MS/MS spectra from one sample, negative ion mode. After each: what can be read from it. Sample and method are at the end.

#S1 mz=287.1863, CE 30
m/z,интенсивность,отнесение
59.014,100,C2H3O2-
140.007,16,
86.878,14,
133.830,12,
Assignment: C15H27O5-; most likely C15H28O5 as [M-H]-. No structure assigned. The spectrum may be mixed. Elutes at 1751 s.

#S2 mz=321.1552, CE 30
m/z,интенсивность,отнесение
59.014,100,C2H3O2-
113.061,44,C6H9O2-
61.988,42,
221.191,39,
180.162,38,
Assignment: Tentative composition C14H25O8-. Elutes at 1750 s.

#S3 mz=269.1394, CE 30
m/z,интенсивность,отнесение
87.009,100,C3H3O3- loss of C11H18O2
99.045,90,C5H7O2- loss of C9H14O3
214.943,74,
Assignment: Tentative composition C14H21O5-. The spectrum may be mixed. Elutes at 1750 s.

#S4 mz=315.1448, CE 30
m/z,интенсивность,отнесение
59.014,100,C2H3O2-
87.008,28,C3H3O3-
206.820,17,
289.145,16,
182.917,15,
52.948,14,
237.061,13,
Assignment: The ion is C15H23O7-. This scan alone may not settle the call. Elutes at 1751 s.

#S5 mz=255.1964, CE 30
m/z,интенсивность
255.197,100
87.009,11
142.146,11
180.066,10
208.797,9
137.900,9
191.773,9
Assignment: Tentative composition C15H27O3-. This scan alone may not settle the call. The spectrum may be mixed. Elutes at 1752 s.

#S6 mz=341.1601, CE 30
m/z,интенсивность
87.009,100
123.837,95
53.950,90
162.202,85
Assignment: Tentative composition C17H25O7-. This scan alone may not settle the call. The spectrum may be mixed. Elutes at 1751 s.

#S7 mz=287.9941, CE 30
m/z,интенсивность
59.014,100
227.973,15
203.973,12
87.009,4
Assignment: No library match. Formula candidates: C8H8N3O5P2- (score 0.14, explains 78%); C10H8Cl2N3O3- (score 0.12, explains 78%). Losses from the precursor: C2H4O2 to 227.973. Elutes at 1752 s.

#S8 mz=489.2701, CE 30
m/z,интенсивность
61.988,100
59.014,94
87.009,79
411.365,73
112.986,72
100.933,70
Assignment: Tentative composition C24H41O10-. This scan alone may not settle the call. Some main peaks are unassigned, so the spectrum may be mixed. The spectrum may be mixed. Elutes at 1753 s.

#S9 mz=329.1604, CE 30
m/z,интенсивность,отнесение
59.014,100,C2H3O2-
329.162,90,C16H25O7- (precursor)
87.009,56,C3H3O3-
143.072,35,C7H11O3- loss of C9H14O4
Assignment: The ion is C16H25O7-. This scan alone may not settle the call. Elutes at 1751 s.

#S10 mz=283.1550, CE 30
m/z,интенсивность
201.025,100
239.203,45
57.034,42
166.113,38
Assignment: Tentative composition C15H23O5-. This scan alone may not settle the call. The spectrum may be mixed. Elutes at 1752 s.

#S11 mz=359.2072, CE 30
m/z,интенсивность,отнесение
59.014,100,C2H3O2-
344.709,14,
340.672,14,
310.741,14,
84.932,12,
Assignment: Tentative composition C18H31O7-. The spectrum may be mixed. Elutes at 1751 s.

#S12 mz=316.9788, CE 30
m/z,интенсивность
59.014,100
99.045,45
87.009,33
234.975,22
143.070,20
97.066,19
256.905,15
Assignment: Reads as salt cluster ion (C2H11O9Na6-). The spectrum may be mixed. Elutes at 1751 s.

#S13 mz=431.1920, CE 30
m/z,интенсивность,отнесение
59.014,100,C2H3O2-
165.828,65,
124.169,65,
143.071,59,C7H11O3-
Assignment: Tentative composition C20H31O10-. The spectrum may be mixed. Elutes at 1750 s.

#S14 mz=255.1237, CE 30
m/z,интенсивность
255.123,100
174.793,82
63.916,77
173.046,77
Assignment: The ion is C13H19O5-. This scan alone may not settle the call. The spectrum may be mixed. Elutes at 1751 s.

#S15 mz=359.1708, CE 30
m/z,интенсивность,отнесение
59.014,100,C2H3O2-
87.009,24,C3H3O3-
57.042,20,
53.944,15,
Assignment: Tentative composition C17H27O8-. Elutes at 1752 s.

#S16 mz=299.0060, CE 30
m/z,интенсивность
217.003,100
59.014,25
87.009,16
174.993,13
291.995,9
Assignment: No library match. No confident formula. The spectrum may be mixed. Elutes at 1752 s.

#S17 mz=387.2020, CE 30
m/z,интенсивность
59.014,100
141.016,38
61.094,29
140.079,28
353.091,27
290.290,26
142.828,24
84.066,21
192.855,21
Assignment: Tentative composition C19H31O8-. This scan alone may not settle the call. Some main peaks are unassigned, so the spectrum may be mixed. The spectrum may be mixed. Elutes at 1752 s.

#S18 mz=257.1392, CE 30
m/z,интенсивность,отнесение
257.141,100,C13H21O5- (precursor)
87.008,54,C3H3O3- loss of C10H18O2
213.114,40,
Assignment: The ion is C13H21O5-. This scan alone may not settle the call. The spectrum may be mixed. Elutes at 1751 s.

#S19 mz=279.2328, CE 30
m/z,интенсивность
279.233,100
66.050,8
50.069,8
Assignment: The ion is C18H31O2-. This scan alone may not settle the call. Elutes at 1751 s.

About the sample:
Source: Caenorhabditis elegans
Instrument: Thermo Orbitrap ID-X Tribrid
Preparation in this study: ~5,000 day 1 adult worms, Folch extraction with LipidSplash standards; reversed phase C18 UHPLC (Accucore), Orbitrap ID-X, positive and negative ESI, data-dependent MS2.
Sample metadata: time: day 1 adult; medium: NGM plates with OP50, 51 mM NaCl; method: negative mode lipidomics, C18; material: whole worms (day 1 adults); genotype: osm-8(dr170) ptr-23(dr180) double mutant
Dataset: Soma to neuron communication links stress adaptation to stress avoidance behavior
